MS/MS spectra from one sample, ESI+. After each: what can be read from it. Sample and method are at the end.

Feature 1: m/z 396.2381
- HIGH (> 33 %): 301.1803 [C19H25O3+], 305.1384, 347.1852, 379.2134 [C21H31O6+]
- MID (8–33 %): 209.1533 [C13H21O2+], 245.1170, 273.1852 [C18H25O2+], 287.1282, 291.1957 [C18H27O3+], 319.1539, 319.1908 [C19H27O4+], 329.1752 [C20H25O4+], 347.1482, 361.2016 [C21H29O5+]
Result: Ion C21H34NO6+, likely [M+NH4]+ of C21H30O6; structure open. RT = 9.3 min

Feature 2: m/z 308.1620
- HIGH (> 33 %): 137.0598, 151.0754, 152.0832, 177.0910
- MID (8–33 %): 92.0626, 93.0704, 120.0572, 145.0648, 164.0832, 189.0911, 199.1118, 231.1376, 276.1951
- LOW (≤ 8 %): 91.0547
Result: Low-mass fragments fit 145.0648 C10H9O+, 93.0704 C7H9+, 91.0547 C7H7+. Candidate ion formulas, none certain: C13H27NO5P+ (73% of fragment height); C18H23NNaO2+ (84% of fragment height). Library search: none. RT = 9.4 min

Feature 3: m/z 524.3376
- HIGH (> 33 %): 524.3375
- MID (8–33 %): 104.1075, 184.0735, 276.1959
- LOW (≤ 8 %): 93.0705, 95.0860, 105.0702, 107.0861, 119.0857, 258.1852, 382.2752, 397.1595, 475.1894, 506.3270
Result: Candidate ion formulas, none certain: C32H46NO5+ (82% of fragment height). Assuming C32H46NO5+: fragment formulas: 506.3270 C32H44NO4+, 382.2752 C25H36NO2+, 276.1959 C17H26NO2+, 258.1852 C17H24NO+, 119.0857 C9H11+, 107.0861 C8H11+, 105.0702 C8H9+, 104.1075 C5H14NO+, 95.0860 C7H11+, 93.0705 C7H9+. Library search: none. RT = 9.4 min

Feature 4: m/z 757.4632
- HIGH (> 33 %): 697.4426 [C40H61N2O8+], 757.4637 [precursor]
- MID (8–33 %): 679.4317, 739.4525
- LOW (≤ 8 %): 93.0693, 95.0848, 98.0957, 105.0701, 112.1124 [C7H14N+], 248.2007 [C16H26NO+], 308.2219, 643.4119 [C40H55N2O5+], 661.4221 [C40H57N2O6+], 721.4418
Result: Ion C42H65N2O10+, likely [M+H]+ of C42H64N2O10; structure open. RT = 9.4 min.
Candidates for C42H64N2O10 [M+H]+, with the chance of each: 0.05 CNCCNCC1(O)C2OC(=O)C=C2C2C(CC3(O)C2(C)CCC2C3(O)CC3CC(C(C)C4CCCC4)CCC4C(O)CCC2(C=O)C34OC(C)=O)C1O (in silico) | 0.03 CNCCNCC1(O)C2OC(=O)C=C2C2C(CC3(OC(C)=O)C2(C)CCC2C3(O)CC3CC(C(C)C4CCCC4)CCC4C(O)CCC2(C=O)C34O)C1O (in silico) | 0.03 CNCCNCC1(O)C2OC(=O)C=C2C2C(CC3(O)C2(C)CCC2C3(O)CC3CC(C(C)C4CCCC4)CCC4C(OC(C)=O)CCC2(C=O)C34O)C1O (in silico) | 0.89 other

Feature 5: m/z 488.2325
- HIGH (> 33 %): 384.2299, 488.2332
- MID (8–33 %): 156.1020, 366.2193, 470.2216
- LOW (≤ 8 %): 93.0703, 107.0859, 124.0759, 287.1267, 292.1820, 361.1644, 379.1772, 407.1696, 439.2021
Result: Low-mass fragments fit 156.1020 C8H14NO2+, 124.0759 C7H10NO+, 107.0859 C8H11+, 93.0703 C7H9+. No formula scored well. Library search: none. RT = 9.4 min

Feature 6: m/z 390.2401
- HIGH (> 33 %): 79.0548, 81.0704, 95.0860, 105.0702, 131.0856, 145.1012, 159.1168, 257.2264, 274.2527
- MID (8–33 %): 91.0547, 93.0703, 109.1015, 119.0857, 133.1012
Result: Low-mass fragments fit 159.1168 C12H15+, 145.1012 C11H13+, 133.1012 C10H13+, 131.0856 C10H11+, 119.0857 C9H11+, 109.1015 C8H13+, 105.0702 C8H9+, 95.0860 C7H11+, 93.0703 C7H9+, 91.0547 C7H7+, 81.0704 C6H9+, 79.0548 C6H7+. Possible markers: 91.0547 (benzyl or tropylium). No formula scored well. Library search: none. RT = 9.4 min

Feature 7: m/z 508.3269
- HIGH (> 33 %): 104.1073 [C5H14NO+], 508.3270 [precursor]
- MID (8–33 %): 132.1019 [C6H14NO2+]
- LOW (≤ 8 %): 86.0969 [C5H12N+], 178.1073 [C7H16NO4+]
Result: Likely CCC=CCC=CCC=CCC=CCC=CCC(=O)OCC(O)COC(OCC[N+](C)(C)C)C(=O)[O-] or a close isomer (C28H45NO7, [M+H]+). RT = 9.4 min.
Candidates for C28H45NO7 [M+H]+, with the chance of each: 0.71 CCC=CCC=CCC=CCC=CCC=CCC(=O)OCC(O)COC(OCC[N+](C)(C)C)C(=O)[O-] | 0.29 other

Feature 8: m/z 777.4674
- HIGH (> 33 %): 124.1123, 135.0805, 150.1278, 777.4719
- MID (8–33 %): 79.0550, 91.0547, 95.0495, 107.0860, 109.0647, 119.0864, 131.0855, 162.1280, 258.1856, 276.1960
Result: Low-mass fragments fit 162.1280 C11H16N+, 150.1278 C10H16N+, 135.0805 C9H11O+, 131.0855 C10H11+, 124.1123 C8H14N+, 109.0647 C7H9O+, 107.0860 C8H11+, 95.0495 C6H7O+, 91.0547 C7H7+. Possible markers: 91.0547 (benzyl or tropylium). No formula scored well. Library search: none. RT = 9.4 min

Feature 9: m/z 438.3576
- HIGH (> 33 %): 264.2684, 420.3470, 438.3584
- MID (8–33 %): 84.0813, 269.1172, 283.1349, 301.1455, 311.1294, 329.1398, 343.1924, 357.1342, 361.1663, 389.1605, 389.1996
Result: Composition C26H48NO4+; not identified further. RT = 9.5 min

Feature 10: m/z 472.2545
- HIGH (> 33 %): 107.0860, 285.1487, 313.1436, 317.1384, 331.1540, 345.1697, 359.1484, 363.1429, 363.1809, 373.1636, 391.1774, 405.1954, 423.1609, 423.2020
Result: Ion C23H38NO9+, likely [M+NH4]+ of C23H34O9; structure open. RT = 9.5 min

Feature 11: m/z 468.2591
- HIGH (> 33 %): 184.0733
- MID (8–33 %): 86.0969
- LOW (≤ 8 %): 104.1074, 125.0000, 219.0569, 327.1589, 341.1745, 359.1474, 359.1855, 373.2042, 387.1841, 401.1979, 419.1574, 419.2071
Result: Low-mass fragments fit 104.1074 C5H14NO+, 86.0969 C5H12N+. No formula scored well. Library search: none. RT = 9.5 min

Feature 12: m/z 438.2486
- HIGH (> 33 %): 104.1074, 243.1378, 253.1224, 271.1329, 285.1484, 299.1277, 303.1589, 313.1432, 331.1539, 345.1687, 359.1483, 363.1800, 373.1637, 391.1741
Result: Ion formula probably C23H36NO7+. Some main peaks are unassigned, so the spectrum may be mixed. RT = 9.5 min

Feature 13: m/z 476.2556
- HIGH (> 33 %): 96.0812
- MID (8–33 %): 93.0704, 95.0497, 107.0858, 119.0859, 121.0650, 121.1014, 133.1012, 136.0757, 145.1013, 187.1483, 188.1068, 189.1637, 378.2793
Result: Neutral losses: H3PO4 to 378.2793. Low-mass fragments fit 145.1013 C11H13+, 136.0757 C8H10NO+, 133.1012 C10H13+, 121.1014 C9H13+, 121.0650 C8H9O+, 119.0859 C9H11+, 107.0858 C8H11+, 96.0812 C6H10N+, 95.0497 C6H7O+, 93.0704 C7H9+. Possible markers: 136.0757 (tyrosine immonium). No formula scored well. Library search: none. RT = 9.5 min

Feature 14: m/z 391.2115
- HIGH (> 33 %): 149.0234 [C8H5O3+]
- MID (8–33 %): 201.0910 [C13H13O2+], 233.1169 [C14H17O3+], 257.1539 [C17H21O2+], 281.1535 [C19H21O2+], 285.1487 [C18H21O3+], 299.1642 [C19H23O3+], 327.1590, 359.1852, 391.2130 [precursor]
- LOW (≤ 8 %): 115.0755 [C6H11O2+], 167.0339 [C8H7O4+], 229.1227 [C15H17O2+], 331.1537
Result: Ion C22H31O6+, likely [M+H]+ of C22H30O6; structure open. RT = 9.5 min

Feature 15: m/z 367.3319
- HIGH (> 33 %): 183.1856 [C11H23N2+], 349.3213, 367.3318 [precursor]
- LOW (≤ 8 %): 81.0704, 83.0860, 93.0704, 107.0858, 121.1013, 149.1324 [C11H17+], 166.1590 [C11H20N+], 184.1696 [C11H22NO+]
Result: [M+H]+ of C22H42N2O2, probably 1,13-diazacyclotetracosane-2,14-dione, O=C1CCCCCCCCCCNC(=O)CCCCCCCCCCN1. Class: Lactams. RT = 9.5 min.
Candidates for C22H42N2O2 [M+H]+, with the chance of each: 0.77 1,13-diazacyclotetracosane-2,14-dione, O=C1CCCCCCCCCCNC(=O)CCCCCCCCCCN1 | 0.23 other

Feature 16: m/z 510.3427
- HIGH (> 33 %): 104.1074 [C5H14NO+], 510.3428 [precursor]
- MID (8–33 %): 132.1020 [C6H14NO2+]
- LOW (≤ 8 %): 86.0970 [C5H12N+], 178.1074 [C7H16NO4+]
Result: Likely LDGCC 18:4, CCC=CCC=CCC=CCC=CCCCCC(=O)OCC(O)COC(OCC[N+](C)(C)C)C(=O)[O-] or a close isomer (C28H47NO7, [M+H]+). Class: Fatty Acyls. RT = 9.6 min.
Candidates for C28H47NO7 [M+H]+, with the chance of each: 0.78 LDGCC 18:4, CCC=CCC=CCC=CCC=CCCCCC(=O)OCC(O)COC(OCC[N+](C)(C)C)C(=O)[O-] | 0.22 other

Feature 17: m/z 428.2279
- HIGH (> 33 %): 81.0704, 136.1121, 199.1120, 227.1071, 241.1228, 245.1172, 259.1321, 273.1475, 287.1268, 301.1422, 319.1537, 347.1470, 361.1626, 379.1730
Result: Ion formula probably C21H34NO8+. A better scan would help confirm this. RT = 9.6 min

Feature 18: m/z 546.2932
- HIGH (> 33 %): 285.2423 [C17H33O3+]
- MID (8–33 %): 81.0705 [C6H9+], 85.1017 [C6H13+], 95.0860 [C7H11+], 109.1015 [C8H13+], 156.1019 [C8H14NO2+], 211.2056 [C14H27O+], 303.2528
- LOW (≤ 8 %): 83.0861 [C6H11+], 97.1016 [C7H13+], 111.1172 [C8H15+], 123.1170 [C9H15+], 229.2161 [C14H29O2+], 510.3591
Result: A weak lead: SQMG 14:0, C23H44O11S, [M+NH4]+. RT = 9.6 min

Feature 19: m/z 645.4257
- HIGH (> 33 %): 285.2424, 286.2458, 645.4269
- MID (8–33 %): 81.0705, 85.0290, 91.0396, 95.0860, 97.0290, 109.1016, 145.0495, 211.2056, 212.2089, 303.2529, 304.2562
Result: Low-mass fragments fit 109.1016 C8H13+, 97.0290 C5H5O2+, 95.0860 C7H11+, 91.0396 C3H7O3+, 85.0290 C4H5O2+, 81.0705 C6H9+. No formula scored well. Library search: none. RT = 9.6 min

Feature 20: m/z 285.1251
- HIGH (> 33 %): 171.1168 [C13H15+], 225.1050 [C13H18ClO+], 253.0991 [C14H18ClO2+]
- MID (8–33 %): 143.0857 [C11H11+], 147.1168 [C11H15+], 175.1117 [C12H15O+], 189.1275 [C13H17O+], 217.1224 [C14H17O2+]
- LOW (≤ 8 %): 105.0703 [C8H9+], 119.0857 [C9H11+], 129.0699 [C10H9+], 175.0754, 199.1116 [C14H15O+], 225.1274
Result: Ion formula probably C15H22ClO3+. RT = 9.6 min

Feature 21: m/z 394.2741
- HIGH (> 33 %): 394.2741 [precursor]
- MID (8–33 %): 100.0761 [C5H10NO+], 190.1226 [C12H16NO+]
- LOW (≤ 8 %): 93.0704 [C7H9+], 121.0650 [C8H9O+], 131.0857 [C10H11+], 173.1326 [C13H17+], 176.1069 [C11H14NO+], 191.1304 [C12H17NO+•], 244.1694 [C16H22NO+], 273.2087 [C18H27NO+•], 285.1485, 299.1640, 345.1696
Result: Ion formula probably C26H36NO2+. Another ion of the same compound would help confirm this. RT = 9.6 min

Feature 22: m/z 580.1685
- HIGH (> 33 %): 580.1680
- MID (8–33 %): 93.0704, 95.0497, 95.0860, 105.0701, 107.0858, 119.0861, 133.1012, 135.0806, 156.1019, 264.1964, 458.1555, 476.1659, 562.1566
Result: Low-mass fragments fit 135.0806 C9H11O+, 133.1012 C10H13+, 119.0861 C9H11+, 107.0858 C8H11+, 105.0701 C8H9+, 95.0860 C7H11+, 95.0497 C6H7O+, 93.0704 C7H9+. No formula scored well. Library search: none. RT = 9.6 min

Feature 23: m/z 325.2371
- HIGH (> 33 %): 93.0704 [C7H9+], 95.0860 [C7H11+], 107.0860 [C8H11+], 121.1015 [C9H13+], 133.1013 [C10H13+], 145.1013 [C11H13+], 173.0962 [C12H13O+], 187.1122, 191.1068, 205.1224, 215.1070, 233.1170, 293.1394, 293.1750
Result: Composition C19H33O4+; not identified further. A better scan would help confirm this. RT = 9.7 min

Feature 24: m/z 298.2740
- HIGH (> 33 %): 238.1261, 280.2633 [C18H34NO+]
- MID (8–33 %): 81.0705 [C6H9+], 93.0703 [C7H9+], 95.0859 [C7H11+], 109.1015 [C8H13+], 119.0858 [C9H11+], 133.1013 [C10H13+], 203.1432, 221.1172, 231.1377, 249.1485, 250.2529 [C17H32N+], 263.1645
Result: Ion C18H36NO2+, likely [M+H]+ of C18H35NO2; structure open. RT = 9.7 min

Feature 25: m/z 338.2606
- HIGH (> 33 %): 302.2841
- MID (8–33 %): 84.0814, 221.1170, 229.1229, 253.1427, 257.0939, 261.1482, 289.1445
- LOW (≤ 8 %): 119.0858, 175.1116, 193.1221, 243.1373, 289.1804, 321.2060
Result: Neutral losses: HCl to 302.2841. Low-mass fragments fit 119.0858 C9H11+, 84.0814 C5H10N+. No formula scored well. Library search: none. RT = 9.7 min

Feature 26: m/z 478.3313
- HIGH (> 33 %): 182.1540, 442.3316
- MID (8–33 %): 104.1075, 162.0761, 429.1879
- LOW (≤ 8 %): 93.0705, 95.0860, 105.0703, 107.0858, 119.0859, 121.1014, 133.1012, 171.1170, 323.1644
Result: Candidate ion formulas, none certain: C31H44NO3+ (81% of fragment height). Assuming C31H44NO3+: main product ions: 323.1644 C21H23O3+, 182.1540 C11H20NO+, 171.1170 C13H15+, 133.1012 C10H13+, 121.1014 C9H13+, 119.0859 C9H11+, 107.0858 C8H11+, 105.0703 C8H9+, 104.1075 C5H14NO+, 95.0860 C7H11+, 93.0705 C7H9+. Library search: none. RT = 9.7 min

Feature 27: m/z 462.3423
- HIGH (> 33 %): 104.1074 [C5H14NO+], 462.3422 [precursor]
- MID (8–33 %): 132.1020 [C6H14NO2+], 334.3102
- LOW (≤ 8 %): 81.0704, 84.0813 [C5H10N+], 86.0970 [C5H12N+], 95.0860, 105.0701, 107.0858, 119.0857, 153.1272, 178.1074 [C7H16NO4+], 424.3572
Result: Tentatively LDGCC 14:0, CCCCCCCCCCCCCC(=O)OCC(O)COC(OCC[N+](C)(C)C)C(=O)[O-] or a related isomer (C24H47NO7, [M+H]+). RT = 9.8 min.
Candidates for C24H47NO7 [M+H]+, with the chance of each: 0.43 LDGCC 14:0, CCCCCCCCCCCCCC(=O)OCC(O)COC(OCC[N+](C)(C)C)C(=O)[O-] | 0.57 other

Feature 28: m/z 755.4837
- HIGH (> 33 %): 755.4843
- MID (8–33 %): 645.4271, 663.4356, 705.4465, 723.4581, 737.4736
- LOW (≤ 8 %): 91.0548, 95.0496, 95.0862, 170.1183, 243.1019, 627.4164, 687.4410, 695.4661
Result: Neutral losses: C2H4O2 to 695.4661. Candidate ion formulas, none certain: C43H67N2O9+ (88% of fragment height). If right, neutral C43H66N2O9, [M+H]+. Assuming C43H67N2O9+: fragments: 737.4736 C43H65N2O8+, 723.4581 C42H63N2O8+, 695.4661 C41H63N2O7+, 645.4271 C40H57N2O5+, 627.4164 C40H55N2O4+, 243.1019 C15H15O3+, 170.1183 C9H16NO2+, 95.0862 C7H11+, 95.0496 C6H7O+, 91.0548 C7H7+. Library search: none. RT = 9.8 min

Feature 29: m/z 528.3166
- HIGH (> 33 %): 91.0547 [C7H7+], 93.0704 [C7H9+], 95.0860 [C7H11+], 105.0702 [C8H9+], 119.0858 [C9H11+], 131.0857 [C10H11+], 133.1013 [C10H13+], 145.1012 [C11H13+], 159.1168 [C12H15+], 173.1325 [C13H17+], 215.1794 [C16H23+], 229.1951 [C17H25+], 239.1793 [C18H23+], 257.1899 [C18H25O+]
Result: Ion formula probably C27H46NO9+. RT = 9.8 min

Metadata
Source given for the study: environmental samples
Mass spectrometer: Q Exactive
Setting: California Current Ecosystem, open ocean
Material: seawater dissolved organic matter
Extract: solid-phase extraction, PPL cartridge
Dataset: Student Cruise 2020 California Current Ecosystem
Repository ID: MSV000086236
